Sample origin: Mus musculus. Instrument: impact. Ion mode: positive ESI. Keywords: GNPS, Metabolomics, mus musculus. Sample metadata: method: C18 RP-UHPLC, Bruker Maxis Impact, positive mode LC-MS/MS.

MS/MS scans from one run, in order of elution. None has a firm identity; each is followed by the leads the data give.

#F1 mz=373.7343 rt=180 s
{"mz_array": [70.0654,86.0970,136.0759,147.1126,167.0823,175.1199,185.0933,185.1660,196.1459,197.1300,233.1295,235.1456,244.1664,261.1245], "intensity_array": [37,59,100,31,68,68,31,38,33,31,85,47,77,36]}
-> Low-mass fragments fit 86.0970 C5H12N+, 70.0654 C4H8N+. Often a marker: 86.0970 (leucine or isoleucine immonium), 70.0654 (proline immonium); isomers are possible.

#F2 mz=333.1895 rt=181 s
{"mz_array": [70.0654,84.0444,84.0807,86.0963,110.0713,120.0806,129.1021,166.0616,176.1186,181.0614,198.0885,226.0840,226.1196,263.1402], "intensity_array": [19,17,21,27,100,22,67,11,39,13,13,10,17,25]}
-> Low-mass fragments fit 86.0963 C5H12N+, 84.0807 C5H10N+, 84.0444 C4H6NO+, 70.0654 C4H8N+. Often a marker: 86.0963 (leucine or isoleucine immonium), 84.0807 (lysine or pipecolate immonium), 84.0444 (glutamate or glutamine fragment); isomers are possible.

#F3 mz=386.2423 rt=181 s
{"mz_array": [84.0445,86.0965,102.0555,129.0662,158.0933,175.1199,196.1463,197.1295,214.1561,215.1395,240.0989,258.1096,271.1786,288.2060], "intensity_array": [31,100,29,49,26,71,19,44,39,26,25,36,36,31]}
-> Low-mass fragments fit 102.0555 C4H8NO2+, 86.0965 C5H12N+, 84.0445 C4H6NO+. Often a marker: 86.0965 (leucine or isoleucine immonium), 84.0445 (glutamate or glutamine fragment); isomers are possible. Tentative formulas, best first: C22H32N3O3+ (96% of fragment height).

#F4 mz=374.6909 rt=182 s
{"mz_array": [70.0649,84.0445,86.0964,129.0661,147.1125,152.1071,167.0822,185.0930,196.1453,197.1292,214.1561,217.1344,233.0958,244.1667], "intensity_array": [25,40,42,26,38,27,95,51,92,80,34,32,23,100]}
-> Low-mass fragments fit 86.0964 C5H12N+, 84.0445 C4H6NO+, 70.0649 C4H8N+. Often a marker: 86.0964 (leucine or isoleucine immonium), 84.0445 (glutamate or glutamine fragment), 70.0649 (proline immonium); isomers are possible.

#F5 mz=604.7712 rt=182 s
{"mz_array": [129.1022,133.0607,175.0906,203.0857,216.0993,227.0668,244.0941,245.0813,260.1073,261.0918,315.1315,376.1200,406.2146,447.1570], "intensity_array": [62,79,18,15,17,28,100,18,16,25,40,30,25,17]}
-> No annotation.

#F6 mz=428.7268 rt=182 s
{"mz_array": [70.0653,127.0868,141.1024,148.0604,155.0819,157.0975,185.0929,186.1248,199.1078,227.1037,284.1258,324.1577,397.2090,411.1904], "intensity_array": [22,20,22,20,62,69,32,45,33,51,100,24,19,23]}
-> Low-mass fragments fit 70.0653 C4H8N+. Often a marker: 70.0653 (proline immonium); isomers are possible.

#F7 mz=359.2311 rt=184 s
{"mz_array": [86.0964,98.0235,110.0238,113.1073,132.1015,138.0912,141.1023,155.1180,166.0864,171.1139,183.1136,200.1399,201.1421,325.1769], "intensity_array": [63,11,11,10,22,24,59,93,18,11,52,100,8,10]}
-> C16H31N4O5+; most likely C16H30N4O5 as [M+H]+. No structure assigned.
Possible structures for C16H30N4O5 [M+H]+ (probability): 30% Asn-Leu-Leu, CC(C)CC(NC(=O)C(CC(C)C)NC(=O)C(N)CC(N)=O)C(=O)O; 70% none of these
Annotated peaks: 86.0964 C5H12N+; 98.0235 C4H4NO2+; 110.0238 C5H4NO2+; 113.1073 C6H13N2+; 132.1015 C6H14NO2+; 138.0912 C8H12NO+; 141.1023 C7H13N2O+; 155.1180 C8H15N2O+; 166.0864 C9H12NO2+; 171.1139 C13H15+

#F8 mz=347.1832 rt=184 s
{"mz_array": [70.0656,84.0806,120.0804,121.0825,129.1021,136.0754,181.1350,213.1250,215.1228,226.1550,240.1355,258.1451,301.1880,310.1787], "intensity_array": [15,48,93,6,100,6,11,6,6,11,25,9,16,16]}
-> Low-mass fragments fit 84.0806 C5H10N+, 70.0656 C4H8N+. Often a marker: 84.0806 (lysine or pipecolate immonium), 70.0656 (proline immonium); isomers are possible.
